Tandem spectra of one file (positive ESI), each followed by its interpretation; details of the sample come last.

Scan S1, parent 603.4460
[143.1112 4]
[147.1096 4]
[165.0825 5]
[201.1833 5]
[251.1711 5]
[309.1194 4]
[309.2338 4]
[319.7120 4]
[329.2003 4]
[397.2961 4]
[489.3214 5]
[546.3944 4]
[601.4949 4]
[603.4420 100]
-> Tentative composition C31H64NaO9+. This ion alone may not settle the call. Retention 7.4 min.

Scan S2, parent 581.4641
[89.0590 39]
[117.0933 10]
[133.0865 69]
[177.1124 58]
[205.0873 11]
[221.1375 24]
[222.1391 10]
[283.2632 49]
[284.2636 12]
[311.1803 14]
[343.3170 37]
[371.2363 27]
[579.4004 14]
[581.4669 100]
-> Tentative composition C31H65O9+. This scan alone may not settle the call. Retention 7.5 min.
Ranked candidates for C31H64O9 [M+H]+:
CCCCCCCCCCCCCCCOCCOCCOCCOCCOCCOCCOCCOCCO (14%)
CC(C)(C)OCCCCCCCCCCCCCOCCOCCOCCOCCOCCOCCOCCO (7%)
not listed (79%)
Fragment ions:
581.4669 C31H65O9+ precursor
283.2632 C18H35O2+
205.0873 C12H13O3+

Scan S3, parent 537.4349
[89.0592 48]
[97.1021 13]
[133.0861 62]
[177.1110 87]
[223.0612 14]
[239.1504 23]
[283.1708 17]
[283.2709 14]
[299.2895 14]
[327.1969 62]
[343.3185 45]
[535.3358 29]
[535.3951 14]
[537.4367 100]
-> Tentative composition C29H61O8+. Retention 7.5 min.
Ranked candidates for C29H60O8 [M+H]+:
CCCCCCCCCCCCCCCOCCOCCOCCOCCOCCOCCOCCO (5%)
CCCCCCCCC(CCCCCC)OCCOCCOCCOCCOCCOCCOCCO (5%)
not listed (90%)
Fragment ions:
537.4367 C29H61O8+ precursor
343.3185 C21H43O3+
239.1504 C10H23O6+
97.1021 C7H13+

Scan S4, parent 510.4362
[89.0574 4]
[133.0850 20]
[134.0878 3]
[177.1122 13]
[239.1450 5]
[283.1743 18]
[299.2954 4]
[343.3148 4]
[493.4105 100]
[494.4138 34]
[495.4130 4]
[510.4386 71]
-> Tentatively CCCCCCCCCCCCCCCOCCOCCOCCOCCOCCOCCO or a related isomer (C27H56O7, [M+NH4]+). Likely class: Organooxygen compounds. Retention 7.5 min.
Ranked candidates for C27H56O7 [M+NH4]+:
CCCCCCCCCCCCCCCOCCOCCOCCOCCOCCOCCO (62%)
not listed (38%)
Fragment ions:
510.4386 C27H60NO7+ precursor
493.4105 C27H57O7+ loss of NH3
283.1743 C12H27O7+

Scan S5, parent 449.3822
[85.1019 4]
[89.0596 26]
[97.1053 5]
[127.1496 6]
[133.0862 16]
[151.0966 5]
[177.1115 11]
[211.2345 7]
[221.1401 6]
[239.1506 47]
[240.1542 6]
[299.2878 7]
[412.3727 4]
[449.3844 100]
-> Composition C25H53O6+; not identified further. This scan alone may not settle the call. Retention 7.5 min.

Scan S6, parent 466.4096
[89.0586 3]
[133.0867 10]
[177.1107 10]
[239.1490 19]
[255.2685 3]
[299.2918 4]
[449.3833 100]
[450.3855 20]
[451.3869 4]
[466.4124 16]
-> Tentatively CCCCCCCCCCCCCCCOCCOCCOCCOCCOCCO or a related isomer (C25H52O6, [M+NH4]+). Likely class: Organooxygen compounds. Retention 7.6 min.
Ranked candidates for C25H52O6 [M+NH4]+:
CCCCCCCCCCCCCCCOCCOCCOCCOCCOCCO (57%)
not listed (43%)
Fragment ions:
466.4124 C25H56NO6+ precursor
449.3833 C25H53O6+ loss of NH3
239.1490 C10H23O6+

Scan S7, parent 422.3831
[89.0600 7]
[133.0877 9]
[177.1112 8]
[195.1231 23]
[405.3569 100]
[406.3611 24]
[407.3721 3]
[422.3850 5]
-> Tentatively 2-[2-[2-(2-pentadecoxyethoxy)ethoxy]ethoxy]ethanol, CCCCCCCCCCCCCCCOCCOCCOCCOCCO or a related isomer (C23H48O5, [M+NH4]+). Likely class: Organooxygen compounds. Retention 7.6 min.
Ranked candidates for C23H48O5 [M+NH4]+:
2-[2-[2-(2-pentadecoxyethoxy)ethoxy]ethoxy]ethanol, CCCCCCCCCCCCCCCOCCOCCOCCOCCO (65%)
not listed (35%)
Fragment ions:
422.3850 C23H52NO5+ precursor
405.3569 C23H49O5+ loss of NH3
195.1231 C8H19O5+

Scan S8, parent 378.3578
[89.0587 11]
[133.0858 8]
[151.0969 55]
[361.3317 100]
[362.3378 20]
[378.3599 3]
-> Tentatively 2-[2-(2-pentadecoxyethoxy)ethoxy]ethanol, CCCCCCCCCCCCCCCOCCOCCOCCO or a related isomer (C21H44O4, [M+NH4]+). Likely class: Organooxygen compounds. Retention 7.6 min.
Ranked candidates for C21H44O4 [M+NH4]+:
2-[2-(2-pentadecoxyethoxy)ethoxy]ethanol, CCCCCCCCCCCCCCCOCCOCCOCCO (62%)
not listed (38%)
Fragment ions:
378.3599 C21H48NO4+ precursor
361.3317 C21H45O4+ loss of NH3
151.0969 C6H15O4+

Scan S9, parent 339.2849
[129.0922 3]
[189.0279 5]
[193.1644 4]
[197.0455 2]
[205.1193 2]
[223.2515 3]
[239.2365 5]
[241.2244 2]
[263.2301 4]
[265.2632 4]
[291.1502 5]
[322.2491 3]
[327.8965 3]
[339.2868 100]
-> Tentative composition C19H40NaO3+. This ion alone may not settle the call. Retention 7.6 min.

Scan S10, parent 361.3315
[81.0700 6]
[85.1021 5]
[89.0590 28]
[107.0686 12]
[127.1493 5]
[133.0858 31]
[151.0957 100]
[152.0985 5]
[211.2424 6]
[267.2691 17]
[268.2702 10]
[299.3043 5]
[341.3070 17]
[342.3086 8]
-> Tentatively 2-[2-(2-pentadecoxyethoxy)ethoxy]ethanol, CCCCCCCCCCCCCCCOCCOCCOCCO or a related isomer (C21H44O4, [M+H]+). Likely class: Organooxygen compounds. Retention 7.6 min.
Ranked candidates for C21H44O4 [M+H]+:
2-[2-(2-pentadecoxyethoxy)ethoxy]ethanol, CCCCCCCCCCCCCCCOCCOCCOCCO (62%)
not listed (38%)
Fragment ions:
267.2691 C18H35O+ loss of C3H10O3
211.2424 C15H31+
151.0957 C6H15O4+
85.1021 C6H13+
81.0700 C6H9+

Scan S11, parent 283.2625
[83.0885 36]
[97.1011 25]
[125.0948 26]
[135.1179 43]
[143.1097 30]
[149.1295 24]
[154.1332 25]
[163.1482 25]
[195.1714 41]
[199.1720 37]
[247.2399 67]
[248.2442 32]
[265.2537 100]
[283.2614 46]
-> Composition C18H35O2+; not identified further. Retention 7.6 min.

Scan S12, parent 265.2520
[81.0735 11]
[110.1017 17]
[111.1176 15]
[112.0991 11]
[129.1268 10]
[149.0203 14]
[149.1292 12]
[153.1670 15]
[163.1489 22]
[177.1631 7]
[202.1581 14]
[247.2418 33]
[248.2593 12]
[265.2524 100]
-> C18H33O+; most likely C18H32O as [M+H]+. No structure assigned. Retention 7.6 min.

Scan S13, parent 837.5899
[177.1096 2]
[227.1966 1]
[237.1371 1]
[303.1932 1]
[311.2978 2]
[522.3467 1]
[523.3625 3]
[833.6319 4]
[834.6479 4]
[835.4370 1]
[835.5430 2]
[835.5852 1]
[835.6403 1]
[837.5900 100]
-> Tentative composition C42H86NaO14+. This ion alone may not settle the call. Retention 7.7 min.

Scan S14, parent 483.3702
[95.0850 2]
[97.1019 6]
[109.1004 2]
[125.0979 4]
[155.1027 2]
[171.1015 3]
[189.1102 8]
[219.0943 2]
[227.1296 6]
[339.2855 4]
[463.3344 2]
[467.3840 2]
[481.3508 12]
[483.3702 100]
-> Tentative composition C28H51O6+. Possibly formed in the source. Retention 7.7 min.

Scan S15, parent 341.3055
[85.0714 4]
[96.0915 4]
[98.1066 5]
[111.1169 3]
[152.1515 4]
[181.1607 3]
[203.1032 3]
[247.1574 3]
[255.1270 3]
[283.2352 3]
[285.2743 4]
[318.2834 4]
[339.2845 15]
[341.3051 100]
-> Tentative composition C21H41O3+. This scan alone may not settle the call. Retention 7.7 min.

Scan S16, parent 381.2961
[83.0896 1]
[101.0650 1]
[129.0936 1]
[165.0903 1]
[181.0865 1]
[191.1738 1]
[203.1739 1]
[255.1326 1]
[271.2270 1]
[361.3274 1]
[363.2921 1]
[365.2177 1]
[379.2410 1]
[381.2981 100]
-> Composition C21H42NaO4+; not identified further. This ion alone may not settle the call. Retention 7.7 min.

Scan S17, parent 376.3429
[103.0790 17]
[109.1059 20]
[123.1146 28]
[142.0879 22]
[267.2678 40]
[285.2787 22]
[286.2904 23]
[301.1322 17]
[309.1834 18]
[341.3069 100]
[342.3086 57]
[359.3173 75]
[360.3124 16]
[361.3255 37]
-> A weak lead: MG 18:0, C21H42O4, [M+NH4]+. Retention 7.7 min.

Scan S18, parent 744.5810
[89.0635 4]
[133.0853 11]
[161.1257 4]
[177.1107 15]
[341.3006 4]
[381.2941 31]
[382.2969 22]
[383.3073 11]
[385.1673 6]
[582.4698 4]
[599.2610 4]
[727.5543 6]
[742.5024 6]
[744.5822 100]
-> Tentative composition C38H82NO12+. This scan alone may not settle the call. Retention 7.7 min.

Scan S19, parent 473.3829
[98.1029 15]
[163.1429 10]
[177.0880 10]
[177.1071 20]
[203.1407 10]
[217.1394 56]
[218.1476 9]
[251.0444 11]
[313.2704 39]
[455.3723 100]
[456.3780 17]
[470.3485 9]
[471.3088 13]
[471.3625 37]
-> Tentative composition C27H53O6+. Much of the strong signal is not assigned to this ion. Retention 7.7 min.

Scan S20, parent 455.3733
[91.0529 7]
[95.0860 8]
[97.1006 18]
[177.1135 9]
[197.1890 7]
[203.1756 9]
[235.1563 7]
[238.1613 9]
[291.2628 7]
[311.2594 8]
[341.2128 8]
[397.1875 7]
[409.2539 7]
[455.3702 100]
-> Tentative composition C27H51O5+. This ion alone may not settle the call. Retention 7.7 min.

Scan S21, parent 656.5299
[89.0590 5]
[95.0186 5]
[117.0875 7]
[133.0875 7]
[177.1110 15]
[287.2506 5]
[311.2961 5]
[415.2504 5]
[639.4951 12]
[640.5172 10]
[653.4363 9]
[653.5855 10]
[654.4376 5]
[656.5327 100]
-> Tentative composition C34H74NO10+. Retention 7.7 min.

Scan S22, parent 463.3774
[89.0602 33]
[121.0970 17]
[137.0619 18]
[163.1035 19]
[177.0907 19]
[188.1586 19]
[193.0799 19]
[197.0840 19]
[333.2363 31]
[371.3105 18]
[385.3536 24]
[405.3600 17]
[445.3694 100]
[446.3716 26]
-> Tentative composition C29H51O4+. Much of the strong signal is not assigned to this ion. Retention 7.7 min.

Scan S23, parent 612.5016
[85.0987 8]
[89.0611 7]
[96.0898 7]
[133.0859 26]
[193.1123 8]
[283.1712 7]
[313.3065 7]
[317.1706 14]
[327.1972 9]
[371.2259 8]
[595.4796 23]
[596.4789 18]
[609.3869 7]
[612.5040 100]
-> C32H70NO9+; most likely C32H66O9 as [M+NH4]+. No structure assigned. Retention 7.8 min.

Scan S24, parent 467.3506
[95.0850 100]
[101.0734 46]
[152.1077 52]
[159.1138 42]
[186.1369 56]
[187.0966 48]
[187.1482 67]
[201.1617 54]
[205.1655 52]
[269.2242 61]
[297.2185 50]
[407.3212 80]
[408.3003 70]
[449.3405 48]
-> Precursor loses H2O to 449.3405. Fragments with one fitting formula: 152.1077 C9H14NO+, 95.0850 C7H11+. Retention 7.8 min.

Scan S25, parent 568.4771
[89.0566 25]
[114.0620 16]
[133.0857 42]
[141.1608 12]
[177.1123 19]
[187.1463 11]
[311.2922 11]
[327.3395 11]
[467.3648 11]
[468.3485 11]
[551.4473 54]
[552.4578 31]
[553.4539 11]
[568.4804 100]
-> Composition C30H66NO8+; not identified further. This scan alone may not settle the call. Retention 7.8 min.

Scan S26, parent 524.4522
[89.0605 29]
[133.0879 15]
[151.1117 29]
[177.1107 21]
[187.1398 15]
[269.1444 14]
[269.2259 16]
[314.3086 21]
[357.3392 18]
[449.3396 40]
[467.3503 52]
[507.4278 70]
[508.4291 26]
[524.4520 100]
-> Tentative composition C28H62NO7+. Retention 7.8 min.

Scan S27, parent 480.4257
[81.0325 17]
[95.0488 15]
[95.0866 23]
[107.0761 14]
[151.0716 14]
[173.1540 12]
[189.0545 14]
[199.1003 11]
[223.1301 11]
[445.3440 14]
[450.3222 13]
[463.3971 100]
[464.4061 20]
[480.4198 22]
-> Tentatively 2-[2-[2-[2-(2-hexadecoxyethoxy)ethoxy]ethoxy]ethoxy]ethanol, CCCCCCCCCCCCCCCCOCCOCCOCCOCCOCCO or a related isomer (C26H54O6, [M+NH4]+). This scan alone may not settle the call. Retention 7.8 min.
Ranked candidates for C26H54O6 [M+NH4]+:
2-[2-[2-[2-(2-hexadecoxyethoxy)ethoxy]ethoxy]ethoxy]ethanol, CCCCCCCCCCCCCCCCOCCOCCOCCOCCOCCO (50%)
not listed (50%)
Fragment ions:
480.4198 C26H58NO6+ precursor
463.3971 C26H55O6+ loss of NH3
173.1540 C10H21O2+
95.0866 C7H11+
95.0488 C6H7O+
81.0325 C5H5O+

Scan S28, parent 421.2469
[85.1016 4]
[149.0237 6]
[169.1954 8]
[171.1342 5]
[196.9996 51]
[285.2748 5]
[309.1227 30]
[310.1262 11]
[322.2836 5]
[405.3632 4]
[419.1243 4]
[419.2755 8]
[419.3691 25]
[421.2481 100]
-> Tentative composition C22H39NaO4P+. Retention 7.9 min.

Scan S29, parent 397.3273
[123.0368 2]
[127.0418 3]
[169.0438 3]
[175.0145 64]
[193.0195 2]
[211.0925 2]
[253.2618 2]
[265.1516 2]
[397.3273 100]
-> Tentative composition C22H46NaO4+. This ion alone may not settle the call. Retention 7.9 min.

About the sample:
Sample origin: Homo sapiens
Mass spectrometer: maXis
Preparation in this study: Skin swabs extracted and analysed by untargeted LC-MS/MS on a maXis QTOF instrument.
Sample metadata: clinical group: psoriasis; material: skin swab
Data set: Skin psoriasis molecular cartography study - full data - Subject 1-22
Tags: Skin, Psoriasis
Accession: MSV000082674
